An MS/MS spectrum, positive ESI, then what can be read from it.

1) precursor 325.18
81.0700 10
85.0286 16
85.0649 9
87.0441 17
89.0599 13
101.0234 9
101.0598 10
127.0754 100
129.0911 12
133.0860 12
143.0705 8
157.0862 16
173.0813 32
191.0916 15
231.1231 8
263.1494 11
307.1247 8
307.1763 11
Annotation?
Small ions: 133.0860 C6H13O3+, 129.0911 C7H13O2+, 127.0754 C7H11O2+, 101.0598 C5H9O2+, 89.0599 C4H9O2+, 87.0441 C4H7O2+, 85.0286 C4H5O2+, 81.0700 C6H9+. Elutes at 4.0 min.

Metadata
Source given for the study: environmental samples
Acquired on: Q Exactive
Preparation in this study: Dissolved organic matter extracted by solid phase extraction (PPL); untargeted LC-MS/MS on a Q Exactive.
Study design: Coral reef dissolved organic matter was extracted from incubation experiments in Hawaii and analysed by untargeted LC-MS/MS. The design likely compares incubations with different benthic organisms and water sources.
Run details: material: coral reef dissolved organic matter (PPL extract); extract: solid phase extraction PPL; setting: coral reef incubation experiment
Project: Coral reef DOM - REACTOME Hawaii 2017
